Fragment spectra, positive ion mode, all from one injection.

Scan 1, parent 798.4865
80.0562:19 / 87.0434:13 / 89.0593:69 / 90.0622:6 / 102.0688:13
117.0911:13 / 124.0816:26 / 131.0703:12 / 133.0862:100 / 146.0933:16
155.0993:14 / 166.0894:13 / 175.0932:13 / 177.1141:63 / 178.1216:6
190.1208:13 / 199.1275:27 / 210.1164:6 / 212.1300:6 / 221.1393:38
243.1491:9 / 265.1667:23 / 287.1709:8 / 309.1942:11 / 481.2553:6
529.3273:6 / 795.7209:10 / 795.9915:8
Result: Low-mass fragments fit 131.0703 C6H11O3+, 117.0911 C6H13O2+, 89.0593 C4H9O2+, 87.0434 C4H7O2+. Commonly read as 89.0593 (polyethylene glycol unit), though other structures fit. Retention 4.5 min.

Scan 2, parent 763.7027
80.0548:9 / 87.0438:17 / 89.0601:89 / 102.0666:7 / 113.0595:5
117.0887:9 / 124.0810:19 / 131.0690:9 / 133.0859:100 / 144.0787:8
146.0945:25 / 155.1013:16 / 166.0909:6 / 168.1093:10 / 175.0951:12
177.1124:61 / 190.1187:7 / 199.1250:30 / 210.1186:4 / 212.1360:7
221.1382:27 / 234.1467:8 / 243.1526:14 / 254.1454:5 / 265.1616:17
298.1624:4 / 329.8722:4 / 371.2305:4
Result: Low-mass fragments fit 89.0601 C4H9O2+, 87.0438 C4H7O2+. Commonly read as 89.0601 (polyethylene glycol unit), though other structures fit. Retention 4.4 min.

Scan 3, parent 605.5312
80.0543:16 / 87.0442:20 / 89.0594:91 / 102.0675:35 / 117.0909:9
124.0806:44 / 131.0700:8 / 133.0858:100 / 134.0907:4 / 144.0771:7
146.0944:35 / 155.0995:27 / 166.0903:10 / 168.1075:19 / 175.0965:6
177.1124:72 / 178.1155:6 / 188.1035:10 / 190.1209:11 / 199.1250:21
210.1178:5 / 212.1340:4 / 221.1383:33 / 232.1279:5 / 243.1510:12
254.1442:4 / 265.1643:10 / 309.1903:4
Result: Low-mass fragments fit 89.0594 C4H9O2+, 87.0442 C4H7O2+. Commonly read as 89.0594 (polyethylene glycol unit), though other structures fit. Tentative formulas, best first: C35H73O7+ 0.09. Retention 4.5 min.

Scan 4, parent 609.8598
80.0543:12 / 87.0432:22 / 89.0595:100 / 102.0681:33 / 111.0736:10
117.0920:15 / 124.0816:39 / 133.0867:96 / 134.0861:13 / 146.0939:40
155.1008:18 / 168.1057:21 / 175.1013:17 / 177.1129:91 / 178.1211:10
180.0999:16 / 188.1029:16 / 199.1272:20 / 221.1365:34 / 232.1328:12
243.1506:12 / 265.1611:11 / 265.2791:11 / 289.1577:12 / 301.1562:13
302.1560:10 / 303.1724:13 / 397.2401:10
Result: Low-mass fragments fit 89.0595 C4H9O2+, 87.0432 C4H7O2+. Commonly read as 89.0595 (polyethylene glycol unit), though other structures fit. Retention 4.3 min.

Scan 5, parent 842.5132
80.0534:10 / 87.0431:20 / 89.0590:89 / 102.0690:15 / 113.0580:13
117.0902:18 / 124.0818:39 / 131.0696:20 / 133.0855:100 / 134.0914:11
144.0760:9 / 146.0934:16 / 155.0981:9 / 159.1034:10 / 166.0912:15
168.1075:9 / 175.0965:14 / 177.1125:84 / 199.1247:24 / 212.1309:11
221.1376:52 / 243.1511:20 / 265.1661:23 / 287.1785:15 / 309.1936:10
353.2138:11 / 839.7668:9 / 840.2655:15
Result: Low-mass fragments fit 144.0760 C5H10N3O2+, 89.0590 C4H9O2+, 87.0431 C4H7O2+. Commonly read as 89.0590 (polyethylene glycol unit), though other structures fit. Retention 4.5 min.

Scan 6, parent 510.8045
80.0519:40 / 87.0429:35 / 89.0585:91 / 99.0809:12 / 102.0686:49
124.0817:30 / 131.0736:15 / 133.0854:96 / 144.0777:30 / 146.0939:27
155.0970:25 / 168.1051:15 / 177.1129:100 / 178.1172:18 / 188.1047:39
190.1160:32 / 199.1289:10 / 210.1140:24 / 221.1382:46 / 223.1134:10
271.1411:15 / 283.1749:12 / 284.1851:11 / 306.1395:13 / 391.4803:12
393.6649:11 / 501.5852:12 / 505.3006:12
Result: Low-mass fragments fit 99.0809 C6H11O+, 89.0585 C4H9O2+, 87.0429 C4H7O2+. Commonly read as 89.0585 (polyethylene glycol unit), though other structures fit. Retention 4.2 min.

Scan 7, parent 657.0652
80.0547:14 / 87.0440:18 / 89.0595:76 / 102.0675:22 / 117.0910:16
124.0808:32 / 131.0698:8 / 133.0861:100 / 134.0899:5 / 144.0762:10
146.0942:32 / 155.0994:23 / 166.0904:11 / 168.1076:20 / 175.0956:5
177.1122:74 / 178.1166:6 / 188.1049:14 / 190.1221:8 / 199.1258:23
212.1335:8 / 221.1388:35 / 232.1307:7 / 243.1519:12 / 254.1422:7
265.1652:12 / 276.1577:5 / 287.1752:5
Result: Low-mass fragments fit 144.0762 C5H10N3O2+, 117.0910 C6H13O2+, 89.0595 C4H9O2+, 87.0440 C4H7O2+. Commonly read as 89.0595 (polyethylene glycol unit), though other structures fit. Retention 4.6 min.

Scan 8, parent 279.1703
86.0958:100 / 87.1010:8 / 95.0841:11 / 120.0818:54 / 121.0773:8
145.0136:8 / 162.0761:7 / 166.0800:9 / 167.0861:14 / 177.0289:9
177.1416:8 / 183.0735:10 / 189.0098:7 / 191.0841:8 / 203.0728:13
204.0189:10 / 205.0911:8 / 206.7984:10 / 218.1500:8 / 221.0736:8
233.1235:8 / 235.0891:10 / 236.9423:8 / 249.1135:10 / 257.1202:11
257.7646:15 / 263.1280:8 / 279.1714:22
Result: Ion C15H23N2O3+, likely [M+H]+ of C15H22N2O3; structure open. Retention 3.0 min.

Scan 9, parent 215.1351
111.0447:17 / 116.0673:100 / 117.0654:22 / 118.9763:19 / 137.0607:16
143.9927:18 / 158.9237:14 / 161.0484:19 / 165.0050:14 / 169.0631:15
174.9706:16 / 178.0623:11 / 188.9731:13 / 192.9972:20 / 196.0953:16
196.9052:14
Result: Not annotated. Retention 1.7 min.

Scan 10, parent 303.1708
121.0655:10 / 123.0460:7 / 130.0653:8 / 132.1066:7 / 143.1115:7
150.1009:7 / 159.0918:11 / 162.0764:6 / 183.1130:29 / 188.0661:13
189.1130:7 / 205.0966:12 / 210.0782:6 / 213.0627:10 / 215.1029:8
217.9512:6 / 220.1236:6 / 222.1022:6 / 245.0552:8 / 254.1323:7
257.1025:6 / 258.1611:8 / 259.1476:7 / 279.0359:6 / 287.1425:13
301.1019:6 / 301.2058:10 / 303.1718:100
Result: Low-mass fragments fit 130.0653 C9H8N+, 121.0655 C8H9O+. Commonly read as 130.0653 (indole methylene), though other structures fit. Retention 2.7 min.

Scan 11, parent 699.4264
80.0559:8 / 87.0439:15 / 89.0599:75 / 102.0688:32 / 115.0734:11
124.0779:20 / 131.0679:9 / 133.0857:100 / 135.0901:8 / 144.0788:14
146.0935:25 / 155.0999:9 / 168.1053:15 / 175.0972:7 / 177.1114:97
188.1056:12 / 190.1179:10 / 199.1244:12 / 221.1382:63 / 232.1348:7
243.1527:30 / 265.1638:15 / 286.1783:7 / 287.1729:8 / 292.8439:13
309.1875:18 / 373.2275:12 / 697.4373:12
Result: Low-mass fragments fit 89.0599 C4H9O2+, 87.0439 C4H7O2+. Commonly read as 89.0599 (polyethylene glycol unit), though other structures fit. Retention 4.4 min.

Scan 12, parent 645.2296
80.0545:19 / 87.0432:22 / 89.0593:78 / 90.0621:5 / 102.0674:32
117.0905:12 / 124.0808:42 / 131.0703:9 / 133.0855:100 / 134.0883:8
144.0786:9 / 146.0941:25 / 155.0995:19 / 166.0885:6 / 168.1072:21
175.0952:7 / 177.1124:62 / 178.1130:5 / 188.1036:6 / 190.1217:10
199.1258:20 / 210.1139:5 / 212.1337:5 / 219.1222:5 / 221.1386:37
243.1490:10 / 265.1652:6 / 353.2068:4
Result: Low-mass fragments fit 131.0703 C6H11O3+, 89.0593 C4H9O2+, 87.0432 C4H7O2+. Commonly read as 89.0593 (polyethylene glycol unit), though other structures fit. Retention 4.6 min.

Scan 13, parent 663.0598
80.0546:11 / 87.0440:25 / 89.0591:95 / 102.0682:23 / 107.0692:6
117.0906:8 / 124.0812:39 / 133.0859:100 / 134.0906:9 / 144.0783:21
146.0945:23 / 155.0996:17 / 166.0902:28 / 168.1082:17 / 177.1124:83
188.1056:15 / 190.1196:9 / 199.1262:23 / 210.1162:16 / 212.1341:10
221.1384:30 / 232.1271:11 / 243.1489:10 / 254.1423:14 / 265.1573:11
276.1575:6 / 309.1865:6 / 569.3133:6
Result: Low-mass fragments fit 107.0692 C4H11O3+, 89.0591 C4H9O2+, 87.0440 C4H7O2+. Commonly read as 89.0591 (polyethylene glycol unit), though other structures fit. Retention 4.6 min.

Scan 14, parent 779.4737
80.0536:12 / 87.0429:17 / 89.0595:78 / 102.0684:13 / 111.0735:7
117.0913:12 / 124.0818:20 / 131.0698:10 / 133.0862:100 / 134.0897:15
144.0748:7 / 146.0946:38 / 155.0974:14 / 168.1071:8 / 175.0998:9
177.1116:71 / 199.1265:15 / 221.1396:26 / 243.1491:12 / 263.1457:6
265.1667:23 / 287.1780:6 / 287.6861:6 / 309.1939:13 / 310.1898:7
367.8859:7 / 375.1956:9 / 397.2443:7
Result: Low-mass fragments fit 117.0913 C6H13O2+, 89.0595 C4H9O2+, 87.0429 C4H7O2+. Commonly read as 89.0595 (polyethylene glycol unit), though other structures fit. Retention 4.6 min.

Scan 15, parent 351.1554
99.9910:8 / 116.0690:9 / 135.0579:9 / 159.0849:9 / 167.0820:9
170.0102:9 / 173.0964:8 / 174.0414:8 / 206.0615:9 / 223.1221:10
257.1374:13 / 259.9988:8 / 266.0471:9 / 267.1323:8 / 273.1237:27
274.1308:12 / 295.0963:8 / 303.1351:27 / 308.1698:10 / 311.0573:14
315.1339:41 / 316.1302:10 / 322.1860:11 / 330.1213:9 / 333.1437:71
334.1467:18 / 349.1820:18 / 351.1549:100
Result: Ion formula probably C17H23N2O6+. This scan alone may not settle the call. Estimated probability 0.67. Retention 2.2 min.
Fragment ions: 99.9910: C2N2O3+•; 167.0820: C8H11N2O2+; 173.0964: C12H13O+; 174.0414: C9H6N2O2+•; 223.1221: C15H15N2+; 257.1374: C13H21O5+ loss of C4H2N2O; 267.1323: C13H19N2O4+ loss of C4H4O2; 273.1237: C15H17N2O3+ loss of C2H6O3; 274.1308: C15H18N2O3+•; 303.1351: C16H19N2O4+ loss of CH4O2; 315.1339: C17H19N2O4+ loss of 2 H2O; 333.1437: C17H21N2O5+ loss of H2O; 351.1549: precursor

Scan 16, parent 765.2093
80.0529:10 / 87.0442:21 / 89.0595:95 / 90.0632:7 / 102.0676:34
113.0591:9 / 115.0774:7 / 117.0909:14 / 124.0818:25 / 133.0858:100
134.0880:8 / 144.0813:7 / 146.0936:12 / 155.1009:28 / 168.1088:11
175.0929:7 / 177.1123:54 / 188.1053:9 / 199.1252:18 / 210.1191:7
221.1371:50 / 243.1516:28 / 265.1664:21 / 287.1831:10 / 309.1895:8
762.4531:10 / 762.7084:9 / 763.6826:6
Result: Low-mass fragments fit 144.0813 C10H10N+, 89.0595 C4H9O2+, 87.0442 C4H7O2+. Commonly read as 89.0595 (polyethylene glycol unit), though other structures fit. Retention 4.4 min.

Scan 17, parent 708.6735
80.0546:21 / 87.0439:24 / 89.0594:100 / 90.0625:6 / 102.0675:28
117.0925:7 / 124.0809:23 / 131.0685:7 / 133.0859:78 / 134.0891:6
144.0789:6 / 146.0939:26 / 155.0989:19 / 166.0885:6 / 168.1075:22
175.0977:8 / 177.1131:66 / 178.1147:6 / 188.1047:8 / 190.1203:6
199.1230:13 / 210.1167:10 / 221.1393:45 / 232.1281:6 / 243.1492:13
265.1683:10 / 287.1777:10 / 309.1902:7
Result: Low-mass fragments fit 89.0594 C4H9O2+, 87.0439 C4H7O2+. Commonly read as 89.0594 (polyethylene glycol unit), though other structures fit. Retention 4.4 min.

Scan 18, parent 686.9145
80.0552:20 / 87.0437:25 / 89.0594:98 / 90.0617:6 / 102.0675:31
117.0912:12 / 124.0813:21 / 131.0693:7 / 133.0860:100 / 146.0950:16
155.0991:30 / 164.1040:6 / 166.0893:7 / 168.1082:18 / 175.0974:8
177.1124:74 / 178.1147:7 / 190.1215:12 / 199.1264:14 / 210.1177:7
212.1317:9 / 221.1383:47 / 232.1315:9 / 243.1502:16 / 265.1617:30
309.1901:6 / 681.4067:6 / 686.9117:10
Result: Low-mass fragments fit 117.0912 C6H13O2+, 89.0594 C4H9O2+, 87.0437 C4H7O2+. Commonly read as 89.0594 (polyethylene glycol unit), though other structures fit. Retention 4.4 min.

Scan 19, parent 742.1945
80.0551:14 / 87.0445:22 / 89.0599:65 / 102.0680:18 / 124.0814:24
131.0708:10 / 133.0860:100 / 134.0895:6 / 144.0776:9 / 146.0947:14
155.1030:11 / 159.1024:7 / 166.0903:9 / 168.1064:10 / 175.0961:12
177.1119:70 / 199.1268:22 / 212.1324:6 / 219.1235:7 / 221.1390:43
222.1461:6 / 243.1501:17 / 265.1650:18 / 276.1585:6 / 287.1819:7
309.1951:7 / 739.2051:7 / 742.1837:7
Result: Low-mass fragments fit 131.0708 C6H11O3+, 89.0599 C4H9O2+, 87.0445 C4H7O2+. Commonly read as 89.0599 (polyethylene glycol unit), though other structures fit. Retention 4.4 min.

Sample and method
Source: Homo sapiens
Acquired on: maXis impact HD
Study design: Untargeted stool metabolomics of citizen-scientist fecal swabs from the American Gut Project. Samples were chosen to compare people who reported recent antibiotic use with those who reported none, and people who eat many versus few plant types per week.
Extract: 90% ethanol-water
Method: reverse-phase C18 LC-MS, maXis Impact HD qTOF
Material: stool (fecal swab)
Project: American Gut Phase 1 - Metabolomics
Accession: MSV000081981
